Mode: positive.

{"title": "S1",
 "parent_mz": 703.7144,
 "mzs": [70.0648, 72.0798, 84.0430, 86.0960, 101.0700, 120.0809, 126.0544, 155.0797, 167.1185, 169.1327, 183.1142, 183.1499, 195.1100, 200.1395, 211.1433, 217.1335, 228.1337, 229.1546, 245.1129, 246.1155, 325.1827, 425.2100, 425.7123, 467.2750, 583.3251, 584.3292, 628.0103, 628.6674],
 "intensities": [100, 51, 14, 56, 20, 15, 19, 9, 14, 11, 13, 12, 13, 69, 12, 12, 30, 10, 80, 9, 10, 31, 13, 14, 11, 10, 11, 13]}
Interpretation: Low-mass fragments fit 167.1185 C9H15N2O+, 120.0809 C8H10N+, 86.0960 C5H12N+, 70.0648 C4H8N+. Commonly read as 86.0960 (leucine or isoleucine immonium), 70.0648 (proline immonium), though other structures fit. Observed at 10.9 min.

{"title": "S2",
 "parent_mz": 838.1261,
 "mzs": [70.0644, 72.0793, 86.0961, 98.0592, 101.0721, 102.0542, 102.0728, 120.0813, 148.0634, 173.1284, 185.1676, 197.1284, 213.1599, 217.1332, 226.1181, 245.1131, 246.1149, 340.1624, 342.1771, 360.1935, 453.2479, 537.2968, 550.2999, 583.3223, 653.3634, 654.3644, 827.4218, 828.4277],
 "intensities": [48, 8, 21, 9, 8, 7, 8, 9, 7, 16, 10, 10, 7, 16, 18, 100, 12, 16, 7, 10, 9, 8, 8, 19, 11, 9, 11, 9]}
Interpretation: Tentative composition C24H39N7O18P3S+. This scan alone may not settle the call. Observed at 10.9 min.
Peak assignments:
- 70.0644 C4H8N+
- 86.0961 C5H12N+
- 102.0542 C4H8NO2+
- 120.0813 C8H10N+
- 173.1284 C8H17N2O2+

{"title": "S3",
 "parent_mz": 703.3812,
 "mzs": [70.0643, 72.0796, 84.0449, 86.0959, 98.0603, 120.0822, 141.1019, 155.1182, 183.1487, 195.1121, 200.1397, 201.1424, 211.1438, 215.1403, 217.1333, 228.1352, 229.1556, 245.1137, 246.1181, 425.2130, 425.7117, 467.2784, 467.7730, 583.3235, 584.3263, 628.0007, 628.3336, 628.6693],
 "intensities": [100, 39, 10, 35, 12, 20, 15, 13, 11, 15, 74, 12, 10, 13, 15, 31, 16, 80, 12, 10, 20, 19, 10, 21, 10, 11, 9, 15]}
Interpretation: Low-mass fragments fit 155.1182 C8H15N2O+, 98.0603 C5H8NO+, 86.0959 C5H12N+, 84.0449 C4H6NO+. Commonly read as 86.0959 (leucine or isoleucine immonium), though other structures fit. Observed at 10.9 min.

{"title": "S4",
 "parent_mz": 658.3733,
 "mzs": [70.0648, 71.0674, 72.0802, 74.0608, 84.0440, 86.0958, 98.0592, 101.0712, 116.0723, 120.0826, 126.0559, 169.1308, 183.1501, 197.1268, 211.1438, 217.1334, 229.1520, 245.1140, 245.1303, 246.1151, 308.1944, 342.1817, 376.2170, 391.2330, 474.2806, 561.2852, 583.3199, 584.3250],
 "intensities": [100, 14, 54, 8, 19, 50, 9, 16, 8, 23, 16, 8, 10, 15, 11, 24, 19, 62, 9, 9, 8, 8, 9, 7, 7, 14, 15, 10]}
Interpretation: Low-mass fragments fit 101.0712 C4H9N2O+, 86.0958 C5H12N+, 84.0440 C4H6NO+, 74.0608 C3H8NO+, 72.0802 C4H10N+, 70.0648 C4H8N+. Commonly read as 86.0958 (leucine or isoleucine immonium), 84.0440 (glutamate or glutamine fragment), 70.0648 (proline immonium), though other structures fit. Observed at 10.9 min.

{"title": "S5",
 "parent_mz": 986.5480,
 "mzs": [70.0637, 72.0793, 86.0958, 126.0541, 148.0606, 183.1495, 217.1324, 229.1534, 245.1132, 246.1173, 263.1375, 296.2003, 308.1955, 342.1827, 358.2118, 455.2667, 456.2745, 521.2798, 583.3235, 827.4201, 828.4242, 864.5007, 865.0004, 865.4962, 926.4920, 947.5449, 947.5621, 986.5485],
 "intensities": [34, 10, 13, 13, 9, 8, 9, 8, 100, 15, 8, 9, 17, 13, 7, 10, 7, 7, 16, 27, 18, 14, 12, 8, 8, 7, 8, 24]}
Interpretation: Low-mass fragments fit 86.0958 C5H12N+. Observed at 10.9 min.

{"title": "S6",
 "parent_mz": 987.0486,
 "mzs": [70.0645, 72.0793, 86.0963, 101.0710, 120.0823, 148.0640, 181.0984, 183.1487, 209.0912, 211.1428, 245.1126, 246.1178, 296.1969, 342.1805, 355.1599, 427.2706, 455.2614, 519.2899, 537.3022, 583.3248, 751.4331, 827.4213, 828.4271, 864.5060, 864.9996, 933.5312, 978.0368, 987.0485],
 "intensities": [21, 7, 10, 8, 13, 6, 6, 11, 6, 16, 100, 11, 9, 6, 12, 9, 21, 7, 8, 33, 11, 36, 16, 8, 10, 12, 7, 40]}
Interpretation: Low-mass fragments fit 101.0710 C4H9N2O+, 86.0963 C5H12N+, 70.0645 C4H8N+. Commonly read as 70.0645 (proline immonium), though other structures fit. Observed at 10.9 min.

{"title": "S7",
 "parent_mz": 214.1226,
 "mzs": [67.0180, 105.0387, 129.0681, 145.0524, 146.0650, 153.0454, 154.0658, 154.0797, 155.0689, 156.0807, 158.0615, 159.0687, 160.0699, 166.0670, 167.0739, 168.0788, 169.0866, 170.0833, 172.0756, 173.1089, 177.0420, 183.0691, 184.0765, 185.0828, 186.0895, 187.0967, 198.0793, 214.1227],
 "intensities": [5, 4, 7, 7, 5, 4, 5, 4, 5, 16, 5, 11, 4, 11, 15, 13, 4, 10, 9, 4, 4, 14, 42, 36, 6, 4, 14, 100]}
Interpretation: Candidate ion formulas, none certain: C14H16NO+ 0.92. Top candidate: [M+H]+ of C14H15NO. If C14H16NO+: peaks explained: 184.0765 C12H10NO+, 172.0756 C11H10NO+, 156.0807 C11H10N+, 154.0658 C11H8N+, 67.0180 C4H3O+. Precursor loses C3H6 to 172.0756, C4H8 to 158.0615. Observed at 10.9 min.

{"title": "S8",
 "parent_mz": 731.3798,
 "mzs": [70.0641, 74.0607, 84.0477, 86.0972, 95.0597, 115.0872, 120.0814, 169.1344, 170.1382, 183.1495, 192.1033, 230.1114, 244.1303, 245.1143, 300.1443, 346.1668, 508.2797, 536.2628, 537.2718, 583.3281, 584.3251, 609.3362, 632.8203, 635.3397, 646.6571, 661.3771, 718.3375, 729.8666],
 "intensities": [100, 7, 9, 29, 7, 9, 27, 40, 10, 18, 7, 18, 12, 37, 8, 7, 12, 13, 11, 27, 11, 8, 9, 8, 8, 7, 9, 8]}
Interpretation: Low-mass fragments fit 169.1344 C9H17N2O+, 120.0814 C8H10N+, 115.0872 C5H11N2O+, 95.0597 C5H7N2+, 86.0972 C5H12N+, 74.0607 C3H8NO+. Commonly read as 120.0814 (phenylalanine immonium), 86.0972 (leucine or isoleucine immonium), though other structures fit. Observed at 10.9 min.

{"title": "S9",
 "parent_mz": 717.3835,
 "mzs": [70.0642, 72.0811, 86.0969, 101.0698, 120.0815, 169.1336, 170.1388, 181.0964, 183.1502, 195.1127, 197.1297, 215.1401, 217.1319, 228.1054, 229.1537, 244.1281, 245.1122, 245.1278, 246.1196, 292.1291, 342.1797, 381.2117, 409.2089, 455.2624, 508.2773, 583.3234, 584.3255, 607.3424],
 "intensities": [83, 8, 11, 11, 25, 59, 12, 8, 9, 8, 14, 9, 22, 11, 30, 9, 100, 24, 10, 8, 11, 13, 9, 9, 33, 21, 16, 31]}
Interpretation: Low-mass fragments fit 120.0815 C8H10N+, 86.0969 C5H12N+, 72.0811 C4H10N+. Commonly read as 120.0815 (phenylalanine immonium), though other structures fit. Observed at 10.9 min.

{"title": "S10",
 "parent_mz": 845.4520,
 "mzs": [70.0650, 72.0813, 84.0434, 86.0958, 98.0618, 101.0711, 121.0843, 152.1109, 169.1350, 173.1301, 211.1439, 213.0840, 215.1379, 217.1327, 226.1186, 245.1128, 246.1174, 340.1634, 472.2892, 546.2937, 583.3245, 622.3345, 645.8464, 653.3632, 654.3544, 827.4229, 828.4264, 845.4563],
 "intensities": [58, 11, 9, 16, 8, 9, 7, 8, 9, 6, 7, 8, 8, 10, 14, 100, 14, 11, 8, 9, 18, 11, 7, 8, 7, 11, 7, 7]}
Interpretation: Low-mass fragments fit 101.0711 C4H9N2O+, 86.0958 C5H12N+, 72.0813 C4H10N+, 70.0650 C4H8N+. Commonly read as 86.0958 (leucine or isoleucine immonium), 70.0650 (proline immonium), though other structures fit. Observed at 11.0 min.

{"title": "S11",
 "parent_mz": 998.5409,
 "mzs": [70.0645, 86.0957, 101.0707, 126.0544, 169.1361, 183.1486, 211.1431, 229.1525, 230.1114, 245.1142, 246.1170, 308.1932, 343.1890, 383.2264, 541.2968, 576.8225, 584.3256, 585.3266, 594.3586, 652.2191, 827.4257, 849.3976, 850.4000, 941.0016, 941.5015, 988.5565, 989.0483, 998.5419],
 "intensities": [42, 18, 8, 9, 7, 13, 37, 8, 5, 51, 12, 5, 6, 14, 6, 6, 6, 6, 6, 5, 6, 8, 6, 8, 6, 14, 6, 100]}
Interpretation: Low-mass fragments fit 101.0707 C4H9N2O+, 86.0957 C5H12N+, 70.0645 C4H8N+. Commonly read as 86.0957 (leucine or isoleucine immonium), 70.0645 (proline immonium), though other structures fit. Observed at 11.0 min.

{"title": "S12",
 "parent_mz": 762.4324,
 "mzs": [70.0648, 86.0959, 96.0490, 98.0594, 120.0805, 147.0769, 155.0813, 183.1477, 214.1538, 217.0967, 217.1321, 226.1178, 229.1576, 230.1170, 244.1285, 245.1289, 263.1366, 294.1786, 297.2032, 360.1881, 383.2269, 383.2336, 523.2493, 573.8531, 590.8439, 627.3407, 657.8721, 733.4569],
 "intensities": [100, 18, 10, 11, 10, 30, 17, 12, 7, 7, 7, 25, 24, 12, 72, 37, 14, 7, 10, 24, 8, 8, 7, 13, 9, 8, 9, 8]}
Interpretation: Low-mass fragments fit 147.0769 C5H11N2O3+, 120.0805 C8H10N+, 86.0959 C5H12N+, 70.0648 C4H8N+. Commonly read as 86.0959 (leucine or isoleucine immonium), 70.0648 (proline immonium), though other structures fit. Observed at 11.0 min.

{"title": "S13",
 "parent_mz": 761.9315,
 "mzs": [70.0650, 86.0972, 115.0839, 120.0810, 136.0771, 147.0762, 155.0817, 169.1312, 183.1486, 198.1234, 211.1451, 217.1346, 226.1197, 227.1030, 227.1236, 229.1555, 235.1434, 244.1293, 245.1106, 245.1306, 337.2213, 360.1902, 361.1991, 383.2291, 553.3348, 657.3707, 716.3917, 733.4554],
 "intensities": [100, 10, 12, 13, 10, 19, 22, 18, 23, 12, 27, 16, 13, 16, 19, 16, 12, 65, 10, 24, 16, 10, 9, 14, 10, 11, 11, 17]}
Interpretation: Low-mass fragments fit 155.0817 C7H11N2O2+, 147.0762 C5H11N2O3+, 120.0810 C8H10N+, 86.0972 C5H12N+, 70.0650 C4H8N+. Commonly read as 70.0650 (proline immonium), though other structures fit. Observed at 11.0 min.

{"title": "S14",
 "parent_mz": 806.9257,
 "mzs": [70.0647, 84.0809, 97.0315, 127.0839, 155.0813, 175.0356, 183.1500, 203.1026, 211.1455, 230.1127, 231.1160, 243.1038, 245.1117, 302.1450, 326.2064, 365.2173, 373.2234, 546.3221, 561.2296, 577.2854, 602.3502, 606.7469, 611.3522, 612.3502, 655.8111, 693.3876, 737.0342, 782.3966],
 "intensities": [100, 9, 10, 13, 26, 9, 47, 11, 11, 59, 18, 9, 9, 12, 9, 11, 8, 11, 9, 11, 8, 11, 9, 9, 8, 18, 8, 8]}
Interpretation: Low-mass fragments fit 84.0809 C5H10N+, 70.0647 C4H8N+. Commonly read as 70.0647 (proline immonium), though other structures fit. Observed at 11.0 min.

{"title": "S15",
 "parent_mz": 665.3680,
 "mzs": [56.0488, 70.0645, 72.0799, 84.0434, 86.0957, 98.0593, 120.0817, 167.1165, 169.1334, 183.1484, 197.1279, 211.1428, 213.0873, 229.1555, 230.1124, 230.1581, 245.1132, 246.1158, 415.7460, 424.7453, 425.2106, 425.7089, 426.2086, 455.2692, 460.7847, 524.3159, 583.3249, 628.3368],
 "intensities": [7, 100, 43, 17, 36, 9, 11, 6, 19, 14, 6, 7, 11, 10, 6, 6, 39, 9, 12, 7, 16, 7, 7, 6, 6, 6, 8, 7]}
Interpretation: Low-mass fragments fit 86.0957 C5H12N+, 70.0645 C4H8N+, 56.0488 C3H6N+. Commonly read as 86.0957 (leucine or isoleucine immonium), 70.0645 (proline immonium), though other structures fit. Observed at 11.0 min.

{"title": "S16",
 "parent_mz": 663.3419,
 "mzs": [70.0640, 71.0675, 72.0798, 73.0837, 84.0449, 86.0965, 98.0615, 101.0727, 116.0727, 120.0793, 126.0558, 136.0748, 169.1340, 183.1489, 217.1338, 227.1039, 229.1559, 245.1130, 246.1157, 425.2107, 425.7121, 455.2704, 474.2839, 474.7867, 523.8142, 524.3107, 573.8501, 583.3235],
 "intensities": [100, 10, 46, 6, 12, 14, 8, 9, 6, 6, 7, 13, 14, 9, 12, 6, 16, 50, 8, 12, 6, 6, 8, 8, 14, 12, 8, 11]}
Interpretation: Low-mass fragments fit 169.1340 C9H17N2O+, 126.0558 C6H8NO2+, 86.0965 C5H12N+, 84.0449 C4H6NO+. Observed at 11.0 min.

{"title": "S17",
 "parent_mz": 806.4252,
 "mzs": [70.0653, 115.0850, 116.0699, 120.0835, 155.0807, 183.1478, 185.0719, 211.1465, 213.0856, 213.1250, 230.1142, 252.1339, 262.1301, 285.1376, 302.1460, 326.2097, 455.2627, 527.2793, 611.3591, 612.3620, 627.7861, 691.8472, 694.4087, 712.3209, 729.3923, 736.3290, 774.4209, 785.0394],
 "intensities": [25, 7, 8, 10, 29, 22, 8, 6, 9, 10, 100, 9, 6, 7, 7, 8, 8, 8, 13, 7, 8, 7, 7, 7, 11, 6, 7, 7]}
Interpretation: Tentative composition C45H56N7O7+. This scan alone may not settle the call. Observed at 11.0 min.
Peak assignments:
- 70.0653 C4H8N+
- 116.0699 C5H10NO2+
- 155.0807 C7H11N2O2+
- 185.0719 C11H9N2O+
- 252.1339 C12H18N3O3+
- 285.1376 C20H17N2+
- 302.1460 C11H20N5O5+
- 326.2097 C17H24N7+
- 455.2627 C20H35N6O6+
- 611.3591 C37H47N4O4+
- 729.3923 C44H51N5O5+•

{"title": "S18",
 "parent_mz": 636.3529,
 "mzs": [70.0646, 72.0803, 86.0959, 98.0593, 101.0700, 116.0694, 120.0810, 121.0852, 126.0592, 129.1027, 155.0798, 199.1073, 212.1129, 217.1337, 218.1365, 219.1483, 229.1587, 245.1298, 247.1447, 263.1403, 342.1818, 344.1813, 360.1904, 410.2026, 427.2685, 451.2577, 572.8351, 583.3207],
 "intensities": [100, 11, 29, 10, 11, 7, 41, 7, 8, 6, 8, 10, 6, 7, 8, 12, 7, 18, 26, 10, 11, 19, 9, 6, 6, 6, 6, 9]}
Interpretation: Low-mass fragments fit 129.1027 C6H13N2O+, 120.0810 C8H10N+, 86.0959 C5H12N+, 72.0803 C4H10N+, 70.0646 C4H8N+. Commonly read as 120.0810 (phenylalanine immonium), 86.0959 (leucine or isoleucine immonium), 70.0646 (proline immonium), though other structures fit. Observed at 11.0 min.

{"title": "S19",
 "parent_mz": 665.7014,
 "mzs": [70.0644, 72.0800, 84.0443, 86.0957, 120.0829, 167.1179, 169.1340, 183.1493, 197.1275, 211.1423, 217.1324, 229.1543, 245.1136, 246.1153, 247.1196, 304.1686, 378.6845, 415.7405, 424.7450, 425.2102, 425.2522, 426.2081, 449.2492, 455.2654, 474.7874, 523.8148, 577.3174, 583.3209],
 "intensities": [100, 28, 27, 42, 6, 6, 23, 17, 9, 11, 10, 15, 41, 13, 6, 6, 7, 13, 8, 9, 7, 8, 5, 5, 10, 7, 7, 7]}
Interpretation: Low-mass fragments fit 169.1340 C9H17N2O+, 86.0957 C5H12N+, 84.0443 C4H6NO+, 70.0644 C4H8N+. Commonly read as 86.0957 (leucine or isoleucine immonium), 84.0443 (glutamate or glutamine fragment), 70.0644 (proline immonium), though other structures fit. Observed at 11.0 min.

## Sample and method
Organism or sample type: Pseudomonas aeruginosa
Acquired on: timsTOF Pro
Material: bacterial cell pellet
Strain: isolate CH2860
Time: grown to OD600 about 2
Medium: LB medium
Extract: methanol
Method: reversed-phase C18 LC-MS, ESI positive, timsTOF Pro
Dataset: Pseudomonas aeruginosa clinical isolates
